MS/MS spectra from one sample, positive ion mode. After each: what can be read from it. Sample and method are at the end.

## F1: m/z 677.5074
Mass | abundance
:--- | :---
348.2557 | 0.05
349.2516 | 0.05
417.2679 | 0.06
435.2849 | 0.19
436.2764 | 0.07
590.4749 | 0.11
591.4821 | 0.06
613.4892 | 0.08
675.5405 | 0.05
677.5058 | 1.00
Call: C37H70N2NaO7+; most likely C37H70N2O7 as [M+Na]+. No structure assigned. Class: Carboxylic acids and derivatives. This scan alone may not settle the call. Confidence 0.93. Retention 12.7 min.
Structure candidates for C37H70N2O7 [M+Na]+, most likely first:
- CC(C)CCCCCCCCCCCC(=O)OC(CCCCCCCCCCCC(C)C)CC(=O)NCC(=O)NC(CO)C(=O)O: 0.43
- NAGlySer 15:0/17:0, CCCCCCCCCCCCCCC(=O)OC(CCCCCCCC)CCCCCCCC(=O)NCC(=O)NC(CO)C(=O)O: 0.06
- CCCC(C)CCCCCCCCCC(CC(=O)NCC(=O)NC(CO)C(=O)O)OC(=O)CCCCCCCCCCCC(C)C: 0.04
- not listed: 0.47
Fragment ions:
- 435.2849 C22H40N2NaO5+
- 677.5058 C37H70N2NaO7+ (precursor)

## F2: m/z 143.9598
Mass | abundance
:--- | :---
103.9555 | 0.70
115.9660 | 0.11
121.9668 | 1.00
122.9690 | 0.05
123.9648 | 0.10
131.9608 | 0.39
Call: Likely inorganic or metal-containing ion. Confidence 0.80. Retention 13.7 min.

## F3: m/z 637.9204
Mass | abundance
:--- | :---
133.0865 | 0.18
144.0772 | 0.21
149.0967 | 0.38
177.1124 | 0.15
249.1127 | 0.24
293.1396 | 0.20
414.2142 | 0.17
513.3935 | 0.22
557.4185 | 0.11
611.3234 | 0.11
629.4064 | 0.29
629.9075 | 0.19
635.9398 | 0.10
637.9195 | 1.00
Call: Small ions: 149.0967 C10H13O+, 133.0865 C6H13O3+. Often a marker: 133.0865 (polyethylene glycol unit); isomers are possible. Formula: undetermined. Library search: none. Retention 12.3 min.

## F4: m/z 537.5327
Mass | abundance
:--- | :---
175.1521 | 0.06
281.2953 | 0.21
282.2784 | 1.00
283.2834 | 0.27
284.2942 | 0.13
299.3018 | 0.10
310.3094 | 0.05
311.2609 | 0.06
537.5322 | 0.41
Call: Tentatively N-[2-(hexadecanoylamino)ethyl]hexadecanamide, CCCCCCCCCCCCCCCC(=O)NCCNC(=O)CCCCCCCCCCCCCCC or a related isomer (C34H68N2O2, [M+H]+). Class: Fatty Acyls. Confidence 0.67. Retention 12.6 min.
Structure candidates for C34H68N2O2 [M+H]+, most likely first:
- N-[2-(hexadecanoylamino)ethyl]hexadecanamide, CCCCCCCCCCCCCCCC(=O)NCCNC(=O)CCCCCCCCCCCCCCC: 0.67
- not listed: 0.33
Fragment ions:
- 281.2953 C18H37N2+
- 282.2784 C18H36NO+
- 284.2942 C18H38NO+
- 310.3094 C20H40NO+
- 537.5322 C34H69N2O2+ (precursor)

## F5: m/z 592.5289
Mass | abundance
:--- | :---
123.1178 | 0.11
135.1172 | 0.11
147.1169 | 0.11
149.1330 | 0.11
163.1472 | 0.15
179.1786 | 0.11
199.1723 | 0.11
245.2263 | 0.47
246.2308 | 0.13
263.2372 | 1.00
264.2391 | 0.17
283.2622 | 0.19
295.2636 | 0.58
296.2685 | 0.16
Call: Best ion formula, uncertain: C37H70NO4+. Confidence 0.59. Retention 13.5 min.
Structure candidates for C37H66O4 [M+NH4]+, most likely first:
- CCCCCC=CCC=CCC=CCCCCCCCCC(=O)OC(CCCCCCC)CCCCCCC(=O)O: 0.10
- CCCCCC=CCC=CCCCCCCCC(=O)OC(CC=CCCCCCCCC(=O)OC)CCCCCC: 0.06
- CCC=CCC=CCC=CCCCCCCCCCCCC(=O)OC(CCCCCCC)CCCCCCC(=O)O: 0.05
- CCC=CCC=CCC=CCCCCCCCCCCCC(=O)OC(CCCCC)CCCCCCCCC(=O)O: 0.05
- 8-[(9Z,12Z)-nonadeca-9,12-dienoyl]oxyoctadec-9-enoic acid, CCCCCCC=CCC=CCCCCCCCC(=O)OC(C=CCCCCCCCC)CCCCCCC(=O)O: 0.04
- not listed: 0.70
Fragment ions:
- 123.1178 C9H15+
- 135.1172 C10H15+
- 147.1169 C11H15+
- 149.1330 C11H17+
- 163.1472 C12H19+
- 179.1786 C13H23+
- 245.2263 C18H29+
- 263.2372 C18H31O+
- 283.2622 C18H35O2+
- 295.2636 C19H35O2+

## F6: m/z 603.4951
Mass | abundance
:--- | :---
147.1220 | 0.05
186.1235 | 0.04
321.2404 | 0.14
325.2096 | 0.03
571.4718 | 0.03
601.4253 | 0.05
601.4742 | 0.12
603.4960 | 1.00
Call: The ion is C36H68NaO5+. This scan alone may not settle the call. Retention 12.5 min.

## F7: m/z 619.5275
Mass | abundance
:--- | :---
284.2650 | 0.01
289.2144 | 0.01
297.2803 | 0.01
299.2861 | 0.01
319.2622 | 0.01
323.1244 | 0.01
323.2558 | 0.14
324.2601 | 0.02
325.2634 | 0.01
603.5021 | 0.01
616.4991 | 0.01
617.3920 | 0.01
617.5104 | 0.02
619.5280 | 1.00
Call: Best ion formula, uncertain: C37H72NaO5+. Confidence 0.57. Retention 12.6 min.
Fragment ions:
- 289.2144 C17H30NaO2+
- 297.2803 C19H37O2+
- 323.2558 C18H36NaO3+
- 619.5280 C37H72NaO5+ (precursor)

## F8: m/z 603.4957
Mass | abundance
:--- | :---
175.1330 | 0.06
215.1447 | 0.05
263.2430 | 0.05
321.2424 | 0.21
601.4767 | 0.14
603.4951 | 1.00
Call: Tentatively 12-[(Z,12R)-12-hydroxyoctadec-9-enoyl]oxyoctadecanoic acid, CCCCCCC(O)CC=CCCCCCCCC(=O)OC(CCCCCC)CCCCCCCCCCC(=O)O or a related isomer (C36H68O5, [M+Na]+). Class: Fatty Acyls. This ion alone may not settle the call. Confidence 0.51. Retention 12.5 min.
Fragment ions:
- 175.1330 C9H19O3+
- 215.1447 C15H19O+
- 603.4951 C36H68NaO5+ (precursor)

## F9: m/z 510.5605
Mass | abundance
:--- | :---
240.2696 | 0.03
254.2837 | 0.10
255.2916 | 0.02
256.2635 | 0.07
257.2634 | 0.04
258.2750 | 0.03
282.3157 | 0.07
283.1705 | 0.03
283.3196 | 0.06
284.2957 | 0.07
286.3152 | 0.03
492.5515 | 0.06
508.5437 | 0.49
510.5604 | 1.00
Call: The ion is C34H72NO+. Retention 12.5 min.

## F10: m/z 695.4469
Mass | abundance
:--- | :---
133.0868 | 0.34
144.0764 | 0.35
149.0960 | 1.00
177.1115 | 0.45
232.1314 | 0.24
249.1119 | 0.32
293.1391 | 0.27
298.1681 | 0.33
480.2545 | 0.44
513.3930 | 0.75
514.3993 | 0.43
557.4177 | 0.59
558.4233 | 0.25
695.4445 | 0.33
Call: Small ions: 144.0764 C5H10N3O2+, 133.0868 C6H13O3+. Often a marker: 133.0868 (polyethylene glycol unit); isomers are possible. Formula: undetermined. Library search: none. Retention 12.2 min.

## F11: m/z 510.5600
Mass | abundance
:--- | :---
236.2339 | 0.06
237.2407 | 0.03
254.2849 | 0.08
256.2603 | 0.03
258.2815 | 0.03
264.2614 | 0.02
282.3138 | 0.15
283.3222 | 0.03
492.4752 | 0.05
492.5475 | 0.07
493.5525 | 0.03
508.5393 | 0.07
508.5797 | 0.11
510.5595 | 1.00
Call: The ion is C34H72NO+. This scan alone may not settle the call. Retention 12.6 min.

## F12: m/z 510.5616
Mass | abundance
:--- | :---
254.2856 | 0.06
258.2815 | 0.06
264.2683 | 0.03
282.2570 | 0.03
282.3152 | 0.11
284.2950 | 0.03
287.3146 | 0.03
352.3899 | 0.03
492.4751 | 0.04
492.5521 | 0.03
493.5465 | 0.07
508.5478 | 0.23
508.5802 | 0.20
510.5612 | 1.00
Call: The ion is C34H72NO+. This scan alone may not settle the call. Retention 12.5 min.

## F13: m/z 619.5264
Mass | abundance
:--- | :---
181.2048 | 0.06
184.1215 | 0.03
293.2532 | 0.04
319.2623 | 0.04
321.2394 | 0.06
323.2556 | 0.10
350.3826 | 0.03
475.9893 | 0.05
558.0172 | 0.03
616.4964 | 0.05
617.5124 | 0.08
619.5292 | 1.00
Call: Best ion formula, uncertain: C39H71O5+. This scan alone may not settle the call. Retention 12.5 min.

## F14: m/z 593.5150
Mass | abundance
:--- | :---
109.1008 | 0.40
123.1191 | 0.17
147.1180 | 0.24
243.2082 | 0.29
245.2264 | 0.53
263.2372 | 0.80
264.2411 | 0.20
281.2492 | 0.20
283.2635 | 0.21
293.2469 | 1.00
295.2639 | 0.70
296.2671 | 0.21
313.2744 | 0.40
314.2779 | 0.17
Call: C37H69O5+; most likely C37H68O5 as [M+H]+. No structure assigned. Confidence 0.74. Retention 13.0 min.
Structure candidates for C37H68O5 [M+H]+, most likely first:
- CCCCCCC(O)CC=CCCCCCCCC(=O)OC(CC=CCCCCCCCC(=O)OC)CCCCCC: 0.31
- not listed: 0.69
Fragment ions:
- 109.1008 C8H13+
- 147.1180 C11H15+
- 245.2264 C18H29+
- 263.2372 C18H31O+
- 281.2492 C18H33O2+
- 283.2635 C18H35O2+
- 293.2469 C19H33O2+
- 295.2639 C19H35O2+
- 313.2744 C19H37O3+

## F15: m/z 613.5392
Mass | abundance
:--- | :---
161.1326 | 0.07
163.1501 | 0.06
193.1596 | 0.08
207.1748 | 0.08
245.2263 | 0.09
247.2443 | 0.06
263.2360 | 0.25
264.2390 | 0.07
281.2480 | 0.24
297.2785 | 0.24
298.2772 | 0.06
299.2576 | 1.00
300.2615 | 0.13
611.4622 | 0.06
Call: Small ions: 161.1326 C12H17+. Formula: undetermined. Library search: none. Retention 12.4 min.

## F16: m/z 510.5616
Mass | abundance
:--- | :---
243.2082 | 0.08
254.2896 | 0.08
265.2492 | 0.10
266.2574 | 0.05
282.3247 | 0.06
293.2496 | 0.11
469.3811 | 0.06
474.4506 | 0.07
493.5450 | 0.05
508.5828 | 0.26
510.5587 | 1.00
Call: Best ion formula, uncertain: C34H72NO+. This scan alone may not settle the call. Retention 13.2 min.

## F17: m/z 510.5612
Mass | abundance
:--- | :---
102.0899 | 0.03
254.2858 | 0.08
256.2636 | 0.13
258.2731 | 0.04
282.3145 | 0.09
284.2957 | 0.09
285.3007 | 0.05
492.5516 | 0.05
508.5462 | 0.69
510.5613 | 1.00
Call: The ion is C34H72NO+. Retention 12.5 min.

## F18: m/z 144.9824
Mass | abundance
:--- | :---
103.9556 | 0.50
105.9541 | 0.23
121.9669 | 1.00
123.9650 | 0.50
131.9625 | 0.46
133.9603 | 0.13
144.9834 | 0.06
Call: Likely inorganic or metal-containing ion. Confidence 0.80. Retention 13.3 min.

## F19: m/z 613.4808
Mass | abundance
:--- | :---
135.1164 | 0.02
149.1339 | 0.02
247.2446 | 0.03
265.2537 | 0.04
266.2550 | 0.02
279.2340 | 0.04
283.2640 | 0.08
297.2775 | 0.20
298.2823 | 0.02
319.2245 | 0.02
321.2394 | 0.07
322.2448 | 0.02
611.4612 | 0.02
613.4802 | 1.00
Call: Best ion formula, uncertain: C39H65O5+. This scan alone may not settle the call. Confidence 0.50. Retention 12.6 min.
Fragment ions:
- 135.1164 C10H15+
- 265.2537 C18H33O+
- 279.2340 C18H31O2+
- 283.2640 C18H35O2+
- 297.2775 C19H37O2+
- 613.4802 C39H65O5+ (precursor)

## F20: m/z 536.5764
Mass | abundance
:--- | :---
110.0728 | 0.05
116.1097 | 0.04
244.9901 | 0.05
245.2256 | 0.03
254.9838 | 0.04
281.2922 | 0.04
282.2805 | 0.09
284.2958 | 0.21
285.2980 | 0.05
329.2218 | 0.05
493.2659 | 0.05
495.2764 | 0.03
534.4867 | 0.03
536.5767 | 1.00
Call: Tentatively N-octadecyloctadecanamide, CCCCCCCCCCCCCCCCCCNC(=O)CCCCCCCCCCCCCCCCC or a related isomer (C36H73NO, [M+H]+). Retention 12.4 min.

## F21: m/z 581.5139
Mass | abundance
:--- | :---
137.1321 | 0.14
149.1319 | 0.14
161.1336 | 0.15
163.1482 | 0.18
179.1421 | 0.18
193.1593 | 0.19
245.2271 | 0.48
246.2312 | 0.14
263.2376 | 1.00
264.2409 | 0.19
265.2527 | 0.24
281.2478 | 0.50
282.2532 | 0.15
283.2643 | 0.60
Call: Tentatively 12-[(Z,12R)-12-hydroxyoctadec-9-enoyl]oxyoctadecanoic acid, CCCCCCC(O)CC=CCCCCCCCC(=O)OC(CCCCCC)CCCCCCCCCCC(=O)O or a related isomer (C36H68O5, [M+H]+). Class: Fatty Acyls. Confidence 0.51. Retention 12.5 min.
Structure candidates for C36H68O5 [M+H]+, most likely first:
- 12-[(Z,12R)-12-hydroxyoctadec-9-enoyl]oxyoctadecanoic acid, CCCCCCC(O)CC=CCCCCCCCC(=O)OC(CCCCCC)CCCCCCCCCCC(=O)O: 0.24
- not listed: 0.76
Fragment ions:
- 137.1321 C10H17+
- 149.1319 C11H17+
- 161.1336 C12H17+
- 163.1482 C12H19+
- 179.1421 C12H19O+
- 193.1593 C13H21O+
- 245.2271 C18H29+
- 263.2376 C18H31O+
- 265.2527 C18H33O+
- 281.2478 C18H33O2+
- 283.2643 C18H35O2+

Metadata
Source: Homo sapiens
MS platform: maXis
Study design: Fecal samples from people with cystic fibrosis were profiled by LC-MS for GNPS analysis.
Clinical group: cystic fibrosis
Material: feces
Project: CF Fecal study
Tags: cystic fibrosis, fecal
